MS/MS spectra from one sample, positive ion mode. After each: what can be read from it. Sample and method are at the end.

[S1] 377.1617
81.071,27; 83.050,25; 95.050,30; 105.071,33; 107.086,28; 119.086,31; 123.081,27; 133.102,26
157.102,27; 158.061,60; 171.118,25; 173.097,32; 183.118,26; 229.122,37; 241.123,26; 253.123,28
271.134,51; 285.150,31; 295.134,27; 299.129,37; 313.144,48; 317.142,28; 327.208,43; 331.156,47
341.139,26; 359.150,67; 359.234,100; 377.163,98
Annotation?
C20H25O7+; most likely C20H24O7 as [M+H]+. No structure assigned. (p = 0.89). Eluted at 6.2 min.
Fragment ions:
- 81.071 = C6H9+
- 83.050 = C5H7O+
- 95.050 = C6H7O+
- 105.071 = C8H9+
- 107.086 = C8H11+
- 119.086 = C9H11+
- 157.102 = C12H13+
- 171.118 = C13H15+
- 173.097 = C12H13O+
- 183.118 = C14H15+
- 241.123 = C16H17O2+
- 253.123 = C17H17O2+
- 271.134 = C17H19O3+
- 285.150 = C18H21O3+ (loss of C2H4O4)
- 295.134 = C19H19O3+ (loss of CH6O4)
- 299.129 = C18H19O4+ (loss of C2H6O3)
- 313.144 = C19H21O4+ (loss of CH2O2 + H2O)
- 317.142 = C18H21O5+ (loss of C2H4O2)
- 331.156 = C19H23O5+ (loss of CH2O2)
- 341.139 = C20H21O5+ (loss of 2 H2O)
- 359.150 = C20H23O6+ (loss of H2O)
- 377.163 = C20H25O7+ precursor

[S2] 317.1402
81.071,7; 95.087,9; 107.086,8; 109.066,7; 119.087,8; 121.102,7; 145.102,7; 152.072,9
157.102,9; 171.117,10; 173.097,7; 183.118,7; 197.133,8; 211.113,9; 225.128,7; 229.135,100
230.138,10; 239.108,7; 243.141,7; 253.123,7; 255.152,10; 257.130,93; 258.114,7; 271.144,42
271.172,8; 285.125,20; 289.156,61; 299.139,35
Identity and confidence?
Tentative composition C18H21O5+. A better scan would help confirm this. Some main peaks are unassigned, so the spectrum may be mixed. Eluted at 6.2 min.

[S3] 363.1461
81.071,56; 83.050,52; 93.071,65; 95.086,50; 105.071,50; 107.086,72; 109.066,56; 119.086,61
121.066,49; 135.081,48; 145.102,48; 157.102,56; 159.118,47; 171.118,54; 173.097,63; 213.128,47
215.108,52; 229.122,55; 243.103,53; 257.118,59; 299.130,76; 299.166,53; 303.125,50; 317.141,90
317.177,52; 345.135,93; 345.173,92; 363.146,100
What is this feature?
C19H23O7+; most likely C19H22O7 as [M+H]+. No structure assigned. (p = 0.75). Eluted at 6.2 min.
Candidates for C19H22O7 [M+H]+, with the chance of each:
- Nagilactone C, CC(C)c1oc(=O)cc2c1C(O)C1OC(=O)C3(C)C(O)C4OC4C2(C)C13, p=20%
- other, p=80%
Fragment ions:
- 81.071 = C6H9+
- 83.050 = C5H7O+
- 93.071 = C7H9+
- 95.086 = C7H11+
- 105.071 = C8H9+
- 107.086 = C8H11+
- 109.066 = C7H9O+
- 119.086 = C9H11+
- 121.066 = C8H9O+
- 145.102 = C11H13+
- 157.102 = C12H13+
- 159.118 = C12H15+
- 171.118 = C13H15+
- 173.097 = C12H13O+
- 213.128 = C15H17O+
- 215.108 = C14H15O2+
- 243.103 = C15H15O3+
- 257.118 = C16H17O3+
- 299.130 = C18H19O4+ (loss of CH2O2 + H2O)
- 303.125 = C17H19O5+ (loss of C2H4O2)
- 317.141 = C18H21O5+ (loss of CH2O2)
- 345.135 = C19H21O6+ (loss of H2O)
- 363.146 = C19H23O7+ precursor

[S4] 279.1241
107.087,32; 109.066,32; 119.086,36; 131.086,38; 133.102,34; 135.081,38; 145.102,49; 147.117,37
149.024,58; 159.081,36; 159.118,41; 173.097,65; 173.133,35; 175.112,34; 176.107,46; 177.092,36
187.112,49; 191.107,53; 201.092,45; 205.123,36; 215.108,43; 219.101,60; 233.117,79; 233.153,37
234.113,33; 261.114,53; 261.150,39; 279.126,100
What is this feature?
Ion formula C15H19O5+; adduct and structure open. (p = 1.00). Eluted at 6.3 min.
Fragment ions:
- 107.087 = C8H11+
- 109.066 = C7H9O+
- 119.086 = C9H11+
- 131.086 = C10H11+
- 145.102 = C11H13+
- 147.117 = C11H15+
- 149.024 = C8H5O3+
- 159.081 = C11H11O+
- 159.118 = C12H15+
- 173.097 = C12H13O+
- 173.133 = C13H17+
- 175.112 = C12H15O+
- 177.092 = C11H13O2+
- 187.112 = C13H15O+ (loss of C2H4O4)
- 191.107 = C12H15O2+ (loss of C3H4O3)
- 201.092 = C13H13O2+ (loss of C2H6O3)
- 205.123 = C13H17O2+ (loss of C2H2O3)
- 215.108 = C14H15O2+ (loss of CH2O2 + H2O)
- 261.114 = C15H17O4+ (loss of H2O)
- 279.126 = C15H19O5+ precursor

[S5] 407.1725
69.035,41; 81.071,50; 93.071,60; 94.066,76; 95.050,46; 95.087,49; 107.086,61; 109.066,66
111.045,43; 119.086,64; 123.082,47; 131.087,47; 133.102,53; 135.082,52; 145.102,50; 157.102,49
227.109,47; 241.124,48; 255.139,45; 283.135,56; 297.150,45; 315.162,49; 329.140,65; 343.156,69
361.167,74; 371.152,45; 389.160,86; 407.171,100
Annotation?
Tentative composition C21H27O8+. (p = 0.71). Eluted at 6.3 min.
Fragment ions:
- 69.035 = C4H5O+
- 81.071 = C6H9+
- 93.071 = C7H9+
- 95.050 = C6H7O+
- 95.087 = C7H11+
- 107.086 = C8H11+
- 109.066 = C7H9O+
- 111.045 = C6H7O2+
- 119.086 = C9H11+
- 131.087 = C10H11+
- 145.102 = C11H13+
- 157.102 = C12H13+
- 227.109 = C15H15O2+
- 241.124 = C16H17O2+
- 255.139 = C17H19O2+
- 283.135 = C18H19O3+
- 297.150 = C19H21O3+
- 315.162 = C19H23O4+ (loss of C2H4O4)
- 329.140 = C19H21O5+ (loss of C2H6O3)
- 343.156 = C20H23O5+ (loss of CH2O2 + H2O)
- 361.167 = C20H25O6+ (loss of CH2O2)
- 371.152 = C21H23O6+ (loss of 2 H2O)
- 407.171 = C21H27O8+ precursor

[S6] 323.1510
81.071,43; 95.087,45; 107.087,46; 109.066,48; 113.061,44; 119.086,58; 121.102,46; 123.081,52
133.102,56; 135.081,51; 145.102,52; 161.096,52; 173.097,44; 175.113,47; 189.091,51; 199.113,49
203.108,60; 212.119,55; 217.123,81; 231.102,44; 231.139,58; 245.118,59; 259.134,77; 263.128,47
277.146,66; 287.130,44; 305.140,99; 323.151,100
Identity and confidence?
C17H23O6+; most likely C17H22O6 as [M+H]+. No structure assigned. (p = 0.86). Eluted at 6.4 min.
Fragment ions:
- 81.071 = C6H9+
- 95.087 = C7H11+
- 107.087 = C8H11+
- 109.066 = C7H9O+
- 113.061 = C6H9O2+
- 119.086 = C9H11+
- 145.102 = C11H13+
- 161.096 = C11H13O+
- 173.097 = C12H13O+
- 175.113 = C12H15O+
- 189.091 = C12H13O2+
- 199.113 = C14H15O+
- 203.108 = C13H15O2+
- 217.123 = C14H17O2+
- 231.102 = C14H15O3+ (loss of C3H8O3)
- 231.139 = C15H19O2+ (loss of C2H4O4)
- 245.118 = C15H17O3+ (loss of C2H6O3)
- 259.134 = C16H19O3+ (loss of CH2O2 + H2O)
- 263.128 = C15H19O4+ (loss of C2H4O2)
- 277.146 = C16H21O4+ (loss of CH2O2)
- 287.130 = C17H19O4+ (loss of 2 H2O)
- 305.140 = C17H21O5+ (loss of H2O)
- 323.151 = C17H23O6+ precursor

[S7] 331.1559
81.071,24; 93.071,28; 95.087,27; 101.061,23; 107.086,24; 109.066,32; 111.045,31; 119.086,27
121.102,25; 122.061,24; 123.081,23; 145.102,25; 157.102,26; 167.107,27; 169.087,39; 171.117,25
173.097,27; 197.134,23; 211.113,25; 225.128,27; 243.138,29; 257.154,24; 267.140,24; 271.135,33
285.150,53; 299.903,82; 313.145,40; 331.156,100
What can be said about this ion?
C19H23O5+; most likely C19H22O5 as [M+H]+. No structure assigned. (p = 0.83). Eluted at 6.4 min.
Fragment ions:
- 81.071 = C6H9+
- 93.071 = C7H9+
- 95.087 = C7H11+
- 101.061 = C5H9O2+
- 107.086 = C8H11+
- 109.066 = C7H9O+
- 111.045 = C6H7O2+
- 119.086 = C9H11+
- 145.102 = C11H13+
- 157.102 = C12H13+
- 167.107 = C10H15O2+
- 169.087 = C9H13O3+
- 171.117 = C13H15+
- 173.097 = C12H13O+
- 197.134 = C15H17+
- 211.113 = C15H15O+
- 225.128 = C16H17O+
- 243.138 = C16H19O2+ (loss of C3H4O3)
- 257.154 = C17H21O2+ (loss of C2H2O3)
- 267.140 = C18H19O2+ (loss of CH2O2 + H2O)
- 271.135 = C17H19O3+ (loss of C2H4O2)
- 285.150 = C18H21O3+ (loss of CH2O2)
- 313.145 = C19H21O4+ (loss of H2O)
- 331.156 = C19H23O5+ precursor

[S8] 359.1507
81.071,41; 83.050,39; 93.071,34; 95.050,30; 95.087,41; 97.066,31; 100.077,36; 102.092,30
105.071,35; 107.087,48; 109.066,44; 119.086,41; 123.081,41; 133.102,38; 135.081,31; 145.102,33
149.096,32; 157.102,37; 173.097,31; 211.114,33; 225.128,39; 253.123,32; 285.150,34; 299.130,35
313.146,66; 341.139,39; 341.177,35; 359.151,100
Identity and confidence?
C20H23O6+; most likely C20H22O6 as [M+H]+. No structure assigned. (p = 0.75). Eluted at 6.4 min.
Fragment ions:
- 81.071 = C6H9+
- 83.050 = C5H7O+
- 93.071 = C7H9+
- 95.050 = C6H7O+
- 95.087 = C7H11+
- 97.066 = C6H9O+
- 105.071 = C8H9+
- 107.087 = C8H11+
- 109.066 = C7H9O+
- 119.086 = C9H11+
- 145.102 = C11H13+
- 149.096 = C10H13O+
- 157.102 = C12H13+
- 173.097 = C12H13O+
- 211.114 = C15H15O+
- 225.128 = C16H17O+
- 253.123 = C17H17O2+
- 285.150 = C18H21O3+ (loss of C2H2O3)
- 299.130 = C18H19O4+ (loss of C2H4O2)
- 313.146 = C19H21O4+ (loss of CH2O2)
- 341.139 = C20H21O5+ (loss of H2O)
- 359.151 = C20H23O6+ precursor

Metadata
Listed for the study as a whole: Synechococcus, environmental samples
Acquired on: Q Exactive
Method: Pos mode, MS2
Title: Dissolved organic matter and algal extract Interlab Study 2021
Tags: Marine water, Phytoplankton
Repository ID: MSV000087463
